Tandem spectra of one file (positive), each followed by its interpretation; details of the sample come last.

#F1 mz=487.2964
strong (>30%): 375.1714 [C21H28O4P+]
medium (5-30%): 319.1089 [C17H20O4P+] 431.2338 [C25H36O4P+]
Call: Tentatively CC(C)(C)c1cc2c(c(C(C)(C)C)c1)OP(=O)(O)Oc1c(cc(C(C)(C)C)cc1C(C)(C)C)C2 (C29H43O4P, [M+H]+). Likely class: Organic phosphoric acids and derivatives. (p = 0.54). tR 165 s.
Possible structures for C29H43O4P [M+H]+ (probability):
CC(C)(C)c1cc2c(c(C(C)(C)C)c1)OP(=O)(O)Oc1c(cc(C(C)(C)C)cc1C(C)(C)C)C2 (54%)
CC(C)(C)c1ccc2c(C(C)(C)C)c1Cc1c(C(C)(C)C)ccc(c1C(C)(C)C)OP(=O)(O)O2 (4%)
COP1(=O)Oc2c(cc(C(C)(C)C)cc2C(C)(C)C)-c2cc(C(C)(C)C)cc(C(C)(C)C)c2O1 (4%)
CC(C)(C)c1cc2c(c(C(C)(C)C)c1)Cc1c(cc(C(C)(C)C)cc1C(C)(C)C)OP(=O)(O)O2 (4%)
not listed (34%)

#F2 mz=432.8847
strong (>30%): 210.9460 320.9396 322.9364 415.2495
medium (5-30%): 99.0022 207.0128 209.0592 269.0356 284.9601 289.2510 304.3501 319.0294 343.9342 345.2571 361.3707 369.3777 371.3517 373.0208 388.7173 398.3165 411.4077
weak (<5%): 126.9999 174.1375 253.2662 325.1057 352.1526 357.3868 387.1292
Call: Likely inorganic or metal-containing ion. A better scan would help confirm this. (p = 0.62). tR 123 s.

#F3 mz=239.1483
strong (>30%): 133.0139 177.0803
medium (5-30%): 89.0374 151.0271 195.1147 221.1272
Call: The ion is C10H23O6+. A better scan would help confirm this. Some main peaks are unassigned, so the spectrum may be mixed. tR 178 s.

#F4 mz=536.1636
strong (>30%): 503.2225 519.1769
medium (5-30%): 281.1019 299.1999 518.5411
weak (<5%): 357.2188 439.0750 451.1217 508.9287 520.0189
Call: Likely siloxane background ion. A better scan would help confirm this. (p = 0.93). tR 148 s.

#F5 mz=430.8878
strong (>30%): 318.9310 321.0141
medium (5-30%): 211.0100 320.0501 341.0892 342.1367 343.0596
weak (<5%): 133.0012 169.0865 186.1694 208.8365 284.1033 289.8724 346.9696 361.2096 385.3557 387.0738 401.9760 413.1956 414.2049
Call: Likely inorganic or metal-containing ion. A better scan would help confirm this. (p = 0.67). tR 149 s.

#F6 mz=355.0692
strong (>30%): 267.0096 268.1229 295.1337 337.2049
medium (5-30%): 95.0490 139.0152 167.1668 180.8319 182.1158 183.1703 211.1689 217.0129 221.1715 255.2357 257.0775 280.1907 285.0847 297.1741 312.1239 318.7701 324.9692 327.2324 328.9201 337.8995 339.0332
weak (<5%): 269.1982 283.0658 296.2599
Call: Likely siloxane background ion. A better scan would help confirm this. (p = 0.93). tR 139 s.

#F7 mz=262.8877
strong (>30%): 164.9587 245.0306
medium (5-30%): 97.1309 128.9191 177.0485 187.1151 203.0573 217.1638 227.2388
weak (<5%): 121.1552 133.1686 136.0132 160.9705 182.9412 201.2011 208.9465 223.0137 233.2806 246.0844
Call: Likely inorganic or metal-containing ion. A better scan would help confirm this. (p = 0.76). tR 153 s.

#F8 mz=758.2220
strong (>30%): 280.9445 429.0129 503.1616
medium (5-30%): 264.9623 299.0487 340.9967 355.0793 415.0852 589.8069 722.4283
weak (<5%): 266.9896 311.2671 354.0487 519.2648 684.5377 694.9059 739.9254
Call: Likely siloxane background ion. A better scan would help confirm this. (p = 0.79). tR 157 s.

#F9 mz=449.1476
strong (>30%): 337.0230 [C11H15O8P2+] 393.0856 [C15H23O8P2+]
medium (5-30%): 260.9918 [C5H11O8P2+] 449.1483 [C19H31O8P2+ precursor]
Call: Tentative composition C19H31O8P2+. A better scan would help confirm this. (p = 0.71). tR 174 s.
Possible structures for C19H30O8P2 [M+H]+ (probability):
CC(C)(C)c1ccc(OP2(=O)OCC3(COP(=O)(O)OC3)CO2)c(C(C)(C)C)c1 (32%)
not listed (68%)

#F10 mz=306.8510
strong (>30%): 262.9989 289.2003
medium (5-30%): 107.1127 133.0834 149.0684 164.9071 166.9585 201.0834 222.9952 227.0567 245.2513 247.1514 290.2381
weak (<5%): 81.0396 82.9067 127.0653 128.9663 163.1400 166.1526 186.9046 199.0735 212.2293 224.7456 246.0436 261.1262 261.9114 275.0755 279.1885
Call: Likely inorganic or metal-containing ion. A better scan would help confirm this. (p = 0.78). tR 156 s.

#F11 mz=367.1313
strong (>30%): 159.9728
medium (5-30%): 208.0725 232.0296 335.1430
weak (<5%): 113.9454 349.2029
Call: The ion is C17H23N2O5S+. A better scan would help confirm this. Some main peaks are unassigned, so the spectrum may be mixed. tR 172 s.

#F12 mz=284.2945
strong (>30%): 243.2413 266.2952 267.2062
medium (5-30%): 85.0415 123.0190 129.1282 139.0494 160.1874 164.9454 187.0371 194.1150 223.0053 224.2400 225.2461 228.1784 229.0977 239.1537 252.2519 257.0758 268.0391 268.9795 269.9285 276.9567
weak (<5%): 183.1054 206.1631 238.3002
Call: Tentative composition C18H38NO+. tR 116 s.

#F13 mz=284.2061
strong (>30%): 133.0856 [C6H13O3+] 136.0616 239.1486 [C10H23O6+] 266.0880
medium (5-30%): 134.0888 151.0964 [C6H15O4+] 177.1119
weak (<5%): 152.0562 178.1154 195.1229 [C8H19O5+]
Call: Tentative composition C12H30NO6+. (p = 0.66). tR 179 s.

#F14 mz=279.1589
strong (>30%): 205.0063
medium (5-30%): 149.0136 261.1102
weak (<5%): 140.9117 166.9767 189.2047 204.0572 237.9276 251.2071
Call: Tentative composition C16H23O4+. A better scan would help confirm this. Some main peaks are unassigned, so the spectrum may be mixed. tR 129 s.

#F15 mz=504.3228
strong (>30%): 375.1714 [C21H28O4P+] 431.2336 [C25H36O4P+]
medium (5-30%): 319.1088 [C17H20O4P+] 487.2963 [C29H44O4P+]
Call: Tentative composition C29H47NO4P+. (p = 0.59). tR 164 s.
Possible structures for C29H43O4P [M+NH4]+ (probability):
CC(C)(C)c1cc2c(c(C(C)(C)C)c1)OP(=O)(O)Oc1c(cc(C(C)(C)C)cc1C(C)(C)C)C2 (47%)
not listed (53%)

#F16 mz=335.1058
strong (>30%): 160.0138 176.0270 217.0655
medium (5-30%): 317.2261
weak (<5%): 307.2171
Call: The ion is C16H19N2O4S+. A better scan would help confirm this. tR 168 s.

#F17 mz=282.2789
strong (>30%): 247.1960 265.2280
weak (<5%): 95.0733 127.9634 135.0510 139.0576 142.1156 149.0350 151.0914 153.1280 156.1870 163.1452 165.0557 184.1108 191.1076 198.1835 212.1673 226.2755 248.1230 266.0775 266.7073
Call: The ion is C18H36NO+. A better scan would help confirm this. Some main peaks are unassigned, so the spectrum may be mixed. tR 138 s.

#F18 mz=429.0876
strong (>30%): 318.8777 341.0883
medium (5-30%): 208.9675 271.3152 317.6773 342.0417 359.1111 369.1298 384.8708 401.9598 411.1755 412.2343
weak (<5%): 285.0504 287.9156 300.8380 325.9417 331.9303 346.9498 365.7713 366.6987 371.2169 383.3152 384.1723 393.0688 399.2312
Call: Likely siloxane background ion. A better scan would help confirm this. (p = 0.93). tR 119 s.

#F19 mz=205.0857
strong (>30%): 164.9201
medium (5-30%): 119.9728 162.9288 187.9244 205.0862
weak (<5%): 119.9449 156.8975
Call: Likely inorganic or metal-containing ion. (p = 0.80). tR 142 s.

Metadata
Source: Homo sapiens
Acquired on: LTQ Orbitrap Velos
Study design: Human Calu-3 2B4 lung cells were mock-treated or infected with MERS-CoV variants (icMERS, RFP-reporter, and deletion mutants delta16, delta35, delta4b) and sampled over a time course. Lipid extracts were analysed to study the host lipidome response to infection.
Sample metadata: method: lipidomics, positive mode; treatment: MERS-CoV delta16 mutant infection; material: Calu-3 2B4 cells; time: 7 hours
Data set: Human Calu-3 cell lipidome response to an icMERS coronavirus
